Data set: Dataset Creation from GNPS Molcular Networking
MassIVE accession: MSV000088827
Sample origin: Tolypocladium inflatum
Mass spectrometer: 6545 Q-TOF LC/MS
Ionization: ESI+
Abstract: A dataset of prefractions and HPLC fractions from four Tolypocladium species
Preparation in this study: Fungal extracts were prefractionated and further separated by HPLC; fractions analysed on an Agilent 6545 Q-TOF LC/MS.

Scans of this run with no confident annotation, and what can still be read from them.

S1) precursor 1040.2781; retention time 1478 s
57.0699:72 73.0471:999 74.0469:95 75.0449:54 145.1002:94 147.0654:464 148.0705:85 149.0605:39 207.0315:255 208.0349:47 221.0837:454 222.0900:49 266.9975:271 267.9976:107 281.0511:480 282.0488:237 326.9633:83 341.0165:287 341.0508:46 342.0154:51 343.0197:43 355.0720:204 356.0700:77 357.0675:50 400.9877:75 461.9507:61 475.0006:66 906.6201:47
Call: Small ions: 145.1002 C11H13+, 75.0449 C3H7O2+, 57.0699 C4H9+.

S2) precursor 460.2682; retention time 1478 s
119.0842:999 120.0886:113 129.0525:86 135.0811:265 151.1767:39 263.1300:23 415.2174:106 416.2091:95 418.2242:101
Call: Tentative composition C26H38NO6+. This scan alone may not settle the call.

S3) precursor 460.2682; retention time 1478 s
91.0532:407[C7H7+] 101.0472:182 104.0574:162 107.0858:999[C8H11+] 119.0846:716[C9H11+] 136.0815:266 207.1008:283[C12H15O3+] 251.1615:203 260.0731:113
Call: Tentative composition C26H38NO6+. This scan alone may not settle the call. Confidence 0.78.

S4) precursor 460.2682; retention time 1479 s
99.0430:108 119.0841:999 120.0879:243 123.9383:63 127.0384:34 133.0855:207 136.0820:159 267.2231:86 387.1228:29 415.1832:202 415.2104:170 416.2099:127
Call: Tentative composition C26H38NO6+. This scan alone may not settle the call.

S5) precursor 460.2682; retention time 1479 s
57.0337:438[C3H5O+] 91.0585:213 107.0854:999[C8H11+] 119.0839:697 404.3279:217
Call: Tentative composition C26H38NO6+. This scan alone may not settle the call. Confidence 0.80.

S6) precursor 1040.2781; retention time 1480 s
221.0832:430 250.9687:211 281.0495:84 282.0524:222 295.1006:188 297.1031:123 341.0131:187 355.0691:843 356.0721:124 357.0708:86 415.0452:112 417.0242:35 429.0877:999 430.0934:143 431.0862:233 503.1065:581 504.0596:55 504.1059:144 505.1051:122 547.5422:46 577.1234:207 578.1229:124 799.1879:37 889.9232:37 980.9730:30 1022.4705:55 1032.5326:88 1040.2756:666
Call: Reads as siloxane background ion. Confidence 0.95.

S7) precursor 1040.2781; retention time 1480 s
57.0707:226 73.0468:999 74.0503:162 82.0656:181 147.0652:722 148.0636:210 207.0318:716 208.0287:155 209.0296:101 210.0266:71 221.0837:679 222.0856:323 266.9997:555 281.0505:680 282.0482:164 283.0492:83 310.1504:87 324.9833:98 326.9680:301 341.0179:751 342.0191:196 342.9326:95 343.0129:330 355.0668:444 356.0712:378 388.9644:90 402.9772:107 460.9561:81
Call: Small ions: 82.0656 C5H8N+, 57.0707 C4H9+.

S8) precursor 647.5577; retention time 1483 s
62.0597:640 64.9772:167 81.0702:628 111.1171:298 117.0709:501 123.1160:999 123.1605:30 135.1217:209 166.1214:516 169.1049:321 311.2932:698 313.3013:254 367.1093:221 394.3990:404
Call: Small ions: 123.1160 C9H15+, 111.1171 C8H15+, 81.0702 C6H9+, 62.0597 C2H8NO+.

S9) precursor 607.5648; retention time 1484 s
55.0598:5 57.0707:78[C4H9+] 67.0538:13[C5H7+] 69.0701:12[C5H9+] 71.0857:48[C5H11+] 81.0690:28[C6H9+] 83.0857:32[C6H11+] 84.0885:15 85.0997:16 86.1049:11 95.0869:21 97.1006:13[C7H13+] 110.1042:9 111.1177:18[C8H15+] 113.1322:21[C8H17+] 123.1173:14[C9H15+] 125.1316:9[C9H17+] 137.1322:19[C10H17+] 165.1622:9 167.1781:6[C12H23+] 249.2593:18 250.2590:8 267.2675:92[C18H35O+] 268.2737:36 311.3160:7 324.2937:8 351.2971:9 607.5641:999[C39H75O4+ (precursor)]
Call: Likely formula C39H76O5 ([M+H-H2O]+, ion C39H75O4+). Confidence 0.81.

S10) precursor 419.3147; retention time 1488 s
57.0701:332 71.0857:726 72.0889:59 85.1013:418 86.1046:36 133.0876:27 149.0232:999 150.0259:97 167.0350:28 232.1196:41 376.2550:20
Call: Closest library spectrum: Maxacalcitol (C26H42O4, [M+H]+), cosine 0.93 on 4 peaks; too weak to name it. Ranked ion formulas (unconfirmed): C26H43O4+ 0.76. The first would be C26H42O4 as [M+H]+. Assuming C26H43O4+: main product ions: 149.0232 C8H5O3+, 85.1013 C6H13+, 71.0857 C5H11+, 57.0701 C4H9+.

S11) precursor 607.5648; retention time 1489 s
57.0696:85[C4H9+] 69.0711:34 71.0850:74[C5H11+] 81.0697:21[C6H9+] 83.0852:34[C6H11+] 85.1008:73[C6H13+] 95.0852:27[C7H11+] 99.0806:30[C6H11O+] 109.1008:37[C8H13+] 111.1158:38[C8H15+] 123.1169:21[C9H15+] 125.1311:6 137.1329:29[C10H17+] 164.0433:16 165.0944:7 165.1630:19[C12H21+] 185.1187:26 249.2539:6 267.2685:39[C18H35O+] 268.2728:10 285.2796:30[C18H37O2+] 365.8931:6 383.3197:19 419.2032:7 607.5641:999[C39H75O4+ (precursor)]
Call: Likely formula C39H76O5 ([M+H-H2O]+, ion C39H75O4+). Class: Glycerolipids. Confidence 0.83.

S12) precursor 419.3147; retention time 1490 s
57.0700:480[C4H9+] 58.0727:187 65.0385:284[C5H5+] 66.0412:94 71.0854:186[C5H11+] 85.1009:70[C6H13+] 86.1029:40 93.0326:303[C6H5O+] 94.0364:43 121.0292:112[C7H5O2+] 122.0308:57 149.0230:999[C8H5O3+] 149.1031:27 150.0272:134 184.0332:41 185.0425:50 201.0304:27 238.1664:54 241.0943:118
Call: Tentatively Diisononyl phthalate, CC(C)CCCCCCOC(=O)c1ccccc1C(=O)OCCCCCCC(C)C or a related isomer (C26H42O4, [M+H]+). Class: Benzene and substituted derivatives. Confidence 0.58.
Possible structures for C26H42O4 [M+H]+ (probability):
- Diisononyl phthalate, CC(C)CCCCCCOC(=O)c1ccccc1C(=O)OCCCCCCC(C)C, p=58%
- CC(C)CCCCCCCOC(=O)c1ccccc1C(=O)OCCCCCC(C)C, p=6%
- Dinonyl phthalate, CCCCCCCCCOC(=O)c1ccccc1C(=O)OCCCCCCCCC, p=5%
- Bis(3,5,5-trimethylhexyl) phthalate, CC(CCOC(=O)c1ccccc1C(=O)OCCC(C)CC(C)(C)C)CC(C)(C)C, p=5%
- CC(C)CCCCCCCCOC(=O)c1ccccc1C(=O)OCCCCC(C)C, p=4%
- something else, p=22%

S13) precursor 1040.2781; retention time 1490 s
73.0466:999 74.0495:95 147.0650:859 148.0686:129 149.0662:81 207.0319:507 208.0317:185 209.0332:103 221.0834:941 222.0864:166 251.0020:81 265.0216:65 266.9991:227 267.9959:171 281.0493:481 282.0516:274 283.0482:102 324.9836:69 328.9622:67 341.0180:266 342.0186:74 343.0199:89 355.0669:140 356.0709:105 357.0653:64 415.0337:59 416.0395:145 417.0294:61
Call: Unknown.

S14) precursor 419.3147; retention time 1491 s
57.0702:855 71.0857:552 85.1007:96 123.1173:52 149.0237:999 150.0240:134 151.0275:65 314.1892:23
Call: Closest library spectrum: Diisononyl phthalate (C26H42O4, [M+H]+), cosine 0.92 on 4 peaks; too weak to name it. Ranked ion formulas (unconfirmed): C26H43O4+ 0.87. Assuming C26H43O4+: fragments: 149.0237 C8H5O3+, 123.1173 C9H15+, 85.1007 C6H13+, 71.0857 C5H11+, 57.0702 C4H9+.

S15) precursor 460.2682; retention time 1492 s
91.0375:95 97.0987:43 111.0431:89[C6H7O2+] 119.0850:999[C9H11+] 120.0901:123 127.0392:229[C6H7O3+] 129.0556:80 135.0813:234 136.0851:104 199.1124:96[C14H15O+] 415.2096:182[C24H31O6+ loss of C2H7N]
Call: Tentative composition C26H38NO6+. This scan alone may not settle the call. Confidence 0.78.

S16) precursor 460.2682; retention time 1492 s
55.0561:174 69.0341:59[C4H5O+] 103.0362:215 107.0849:355[C8H11+] 119.0851:999[C9H11+] 120.0871:347 129.0527:97
Call: Tentative composition C26H38NO6+. This scan alone may not settle the call. Confidence 0.79.

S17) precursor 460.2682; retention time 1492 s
53.0404:454 55.0536:324[C4H7+] 69.0332:218[C4H5O+] 74.0959:252[C4H12N+] 79.0522:138 85.0266:511 91.0545:333[C7H7+] 105.0699:184[C8H9+] 107.0854:999[C8H11+] 119.0842:908 433.3685:132
Call: Tentative composition C26H38NO6+. This scan alone may not settle the call. Confidence 0.77.

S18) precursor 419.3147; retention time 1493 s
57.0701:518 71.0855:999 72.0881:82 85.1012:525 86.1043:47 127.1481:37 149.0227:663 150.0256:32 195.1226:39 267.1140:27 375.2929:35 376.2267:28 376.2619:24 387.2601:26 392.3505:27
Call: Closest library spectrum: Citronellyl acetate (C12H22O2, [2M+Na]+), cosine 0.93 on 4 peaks; too weak to name it. Ranked ion formulas (unconfirmed): C26H43O4+ 0.77. The first would be C26H42O4 as [M+H]+. Assuming C26H43O4+: fragments: 149.0227 C8H5O3+, 85.1012 C6H13+, 71.0855 C5H11+, 57.0701 C4H9+.

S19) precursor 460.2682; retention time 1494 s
89.0607:95 111.0405:92 119.0859:999[C9H11+] 120.0886:56 133.0821:43 135.0787:347 137.0191:39 147.0651:58[C6H11O4+] 263.1246:22 271.1838:42 281.1346:27 316.1645:61 415.2132:256[C24H31O6+ loss of C2H7N]
Call: Tentative composition C26H38NO6+. This scan alone may not settle the call. Confidence 0.78.
